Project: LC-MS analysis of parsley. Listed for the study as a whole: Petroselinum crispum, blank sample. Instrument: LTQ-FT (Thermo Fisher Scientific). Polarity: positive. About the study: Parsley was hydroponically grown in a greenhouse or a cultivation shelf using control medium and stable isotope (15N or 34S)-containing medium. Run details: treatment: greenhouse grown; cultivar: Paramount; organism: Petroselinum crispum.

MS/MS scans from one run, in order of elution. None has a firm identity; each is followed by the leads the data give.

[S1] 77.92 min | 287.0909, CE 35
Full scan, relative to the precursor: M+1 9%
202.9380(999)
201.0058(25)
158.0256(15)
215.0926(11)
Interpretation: Composition C16H15O5+; not identified further. This scan alone may not settle the call. Some main peaks are unassigned, so the spectrum may be mixed.

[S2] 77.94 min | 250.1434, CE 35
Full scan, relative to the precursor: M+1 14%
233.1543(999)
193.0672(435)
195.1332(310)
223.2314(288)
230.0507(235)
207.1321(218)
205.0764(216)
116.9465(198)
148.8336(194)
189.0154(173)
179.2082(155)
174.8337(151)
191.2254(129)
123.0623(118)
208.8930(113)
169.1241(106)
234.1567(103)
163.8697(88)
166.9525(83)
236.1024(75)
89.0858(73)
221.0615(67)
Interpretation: Tentative composition C14H20NO3+. Some main peaks are unassigned, so the spectrum may be mixed.

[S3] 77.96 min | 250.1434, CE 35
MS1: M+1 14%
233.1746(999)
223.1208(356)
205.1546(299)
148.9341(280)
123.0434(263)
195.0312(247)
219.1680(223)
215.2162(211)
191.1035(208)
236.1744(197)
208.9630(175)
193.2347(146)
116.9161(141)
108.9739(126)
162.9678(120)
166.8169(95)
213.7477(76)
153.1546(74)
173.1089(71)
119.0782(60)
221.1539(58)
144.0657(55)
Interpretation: Tentative composition C14H20NO3+. Some main peaks are unassigned, so the spectrum may be mixed.

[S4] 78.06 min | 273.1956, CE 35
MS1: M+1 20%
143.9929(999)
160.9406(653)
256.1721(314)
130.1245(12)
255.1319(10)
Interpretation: Composition C17H25N2O+; not identified further. This scan alone may not settle the call. Some main peaks are unassigned, so the spectrum may be mixed.

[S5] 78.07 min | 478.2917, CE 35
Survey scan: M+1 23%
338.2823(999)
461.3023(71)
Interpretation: Likely the lipid LPE 18:2 (C23H44NO7P, [M+H]+).
Peak formulas, by exact mass: m/z 338.2823 C17H41NO3P+

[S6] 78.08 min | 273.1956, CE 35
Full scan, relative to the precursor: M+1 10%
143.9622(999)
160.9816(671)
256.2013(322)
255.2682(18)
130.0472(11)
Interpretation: Composition C17H25N2O+; not identified further. This scan alone may not settle the call. Some main peaks are unassigned, so the spectrum may be mixed.

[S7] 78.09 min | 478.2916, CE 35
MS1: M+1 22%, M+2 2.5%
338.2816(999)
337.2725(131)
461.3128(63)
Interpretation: Likely the lipid LPE 18:2 (C23H44NO7P, [M+H]+).
Peak formulas, by exact mass: m/z 337.2725 C21H37O3+; m/z 338.2816 C17H41NO3P+

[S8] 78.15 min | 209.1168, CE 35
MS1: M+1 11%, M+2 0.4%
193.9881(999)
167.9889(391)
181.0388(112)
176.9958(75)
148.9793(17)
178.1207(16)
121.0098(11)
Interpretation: Composition C12H17O3+; not identified further. This scan alone may not settle the call. Some main peaks are unassigned, so the spectrum may be mixed.

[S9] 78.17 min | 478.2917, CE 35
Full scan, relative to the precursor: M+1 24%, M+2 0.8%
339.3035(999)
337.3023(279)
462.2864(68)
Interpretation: Tentatively the lipid LPE 18:2 (C23H44NO7P, [M+H]+). This scan alone may not settle the call.

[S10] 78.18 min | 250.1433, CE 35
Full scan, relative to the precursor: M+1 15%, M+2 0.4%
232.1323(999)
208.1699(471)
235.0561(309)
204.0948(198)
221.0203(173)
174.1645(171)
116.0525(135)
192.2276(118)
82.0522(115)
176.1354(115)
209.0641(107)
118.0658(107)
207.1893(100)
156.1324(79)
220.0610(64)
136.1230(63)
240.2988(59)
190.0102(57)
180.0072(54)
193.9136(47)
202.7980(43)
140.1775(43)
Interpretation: Tentative composition C14H20NO3+. Some main peaks are unassigned, so the spectrum may be mixed.

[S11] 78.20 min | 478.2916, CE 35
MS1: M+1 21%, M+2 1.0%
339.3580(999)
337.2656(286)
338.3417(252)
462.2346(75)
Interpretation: Tentative composition C23H45NO7P+. This scan alone may not settle the call. Some main peaks are unassigned, so the spectrum may be mixed.

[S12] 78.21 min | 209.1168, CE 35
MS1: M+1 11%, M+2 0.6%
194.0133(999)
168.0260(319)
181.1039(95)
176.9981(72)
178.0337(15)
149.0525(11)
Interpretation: Composition C12H17O3+; not identified further. This scan alone may not settle the call. Some main peaks are unassigned, so the spectrum may be mixed.

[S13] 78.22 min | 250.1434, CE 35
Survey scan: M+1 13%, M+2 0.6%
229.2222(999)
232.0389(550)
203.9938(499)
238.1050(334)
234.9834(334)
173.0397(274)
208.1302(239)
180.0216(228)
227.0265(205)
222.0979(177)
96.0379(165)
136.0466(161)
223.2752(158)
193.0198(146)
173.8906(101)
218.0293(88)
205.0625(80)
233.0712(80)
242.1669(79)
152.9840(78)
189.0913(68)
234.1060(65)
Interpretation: Tentative composition C14H20NO3+. This scan alone may not settle the call. Some main peaks are unassigned, so the spectrum may be mixed.

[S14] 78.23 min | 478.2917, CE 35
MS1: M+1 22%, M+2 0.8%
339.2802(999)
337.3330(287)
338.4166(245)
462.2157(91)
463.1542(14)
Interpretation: Tentatively the lipid LPE 18:2 (C23H44NO7P, [M+H]+). This scan alone may not settle the call.

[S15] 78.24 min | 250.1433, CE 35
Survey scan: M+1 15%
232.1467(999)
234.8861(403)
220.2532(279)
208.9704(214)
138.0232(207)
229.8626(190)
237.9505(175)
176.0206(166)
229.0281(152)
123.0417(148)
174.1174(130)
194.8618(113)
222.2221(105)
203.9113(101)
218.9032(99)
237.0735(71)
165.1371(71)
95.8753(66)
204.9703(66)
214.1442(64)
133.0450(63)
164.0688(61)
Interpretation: Tentative composition C14H20NO3+. This scan alone may not settle the call. Some main peaks are unassigned, so the spectrum may be mixed.

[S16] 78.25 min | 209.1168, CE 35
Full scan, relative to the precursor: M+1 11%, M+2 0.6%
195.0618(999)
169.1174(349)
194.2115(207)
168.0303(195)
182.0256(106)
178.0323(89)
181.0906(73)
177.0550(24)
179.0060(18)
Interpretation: Composition C12H17O3+; not identified further. This scan alone may not settle the call. Some main peaks are unassigned, so the spectrum may be mixed.

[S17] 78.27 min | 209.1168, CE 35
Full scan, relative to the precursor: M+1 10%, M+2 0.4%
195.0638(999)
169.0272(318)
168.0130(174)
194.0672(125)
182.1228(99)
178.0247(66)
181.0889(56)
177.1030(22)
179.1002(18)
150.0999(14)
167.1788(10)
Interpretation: Composition C12H17O3+; not identified further. This scan alone may not settle the call. Some main peaks are unassigned, so the spectrum may be mixed.

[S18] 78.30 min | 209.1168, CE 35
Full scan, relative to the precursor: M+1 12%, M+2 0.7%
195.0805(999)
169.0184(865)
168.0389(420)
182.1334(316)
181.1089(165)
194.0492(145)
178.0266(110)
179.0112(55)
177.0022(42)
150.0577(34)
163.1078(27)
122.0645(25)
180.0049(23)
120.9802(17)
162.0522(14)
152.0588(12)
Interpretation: Composition C12H17O3+; not identified further. This scan alone may not settle the call. Some main peaks are unassigned, so the spectrum may be mixed.

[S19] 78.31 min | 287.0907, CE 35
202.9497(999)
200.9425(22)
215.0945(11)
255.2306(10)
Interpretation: Composition C16H15O5+; not identified further. This scan alone may not settle the call. Some main peaks are unassigned, so the spectrum may be mixed.

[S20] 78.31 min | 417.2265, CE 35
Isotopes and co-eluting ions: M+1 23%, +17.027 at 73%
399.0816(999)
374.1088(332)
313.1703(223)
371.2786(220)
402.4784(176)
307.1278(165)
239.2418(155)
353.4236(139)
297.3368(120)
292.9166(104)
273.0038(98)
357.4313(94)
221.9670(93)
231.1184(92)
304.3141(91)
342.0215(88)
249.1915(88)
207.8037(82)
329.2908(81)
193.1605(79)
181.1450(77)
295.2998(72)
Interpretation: Tentative composition C24H33O6+. Another ion of the same compound would help confirm this. Some main peaks are unassigned, so the spectrum may be mixed.

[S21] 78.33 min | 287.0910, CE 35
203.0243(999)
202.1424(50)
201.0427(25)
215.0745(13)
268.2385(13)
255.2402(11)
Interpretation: Composition C16H15O5+; not identified further. This scan alone may not settle the call. Some main peaks are unassigned, so the spectrum may be mixed.

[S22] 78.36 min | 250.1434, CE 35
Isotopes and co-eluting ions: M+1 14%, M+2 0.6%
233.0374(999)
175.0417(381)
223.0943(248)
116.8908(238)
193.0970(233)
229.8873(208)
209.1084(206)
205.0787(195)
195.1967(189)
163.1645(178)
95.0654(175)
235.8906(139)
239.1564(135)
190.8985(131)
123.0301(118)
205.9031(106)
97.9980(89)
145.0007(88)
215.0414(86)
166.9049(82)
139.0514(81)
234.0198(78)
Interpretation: Tentative composition C14H20NO3+. Some main peaks are unassigned, so the spectrum may be mixed.
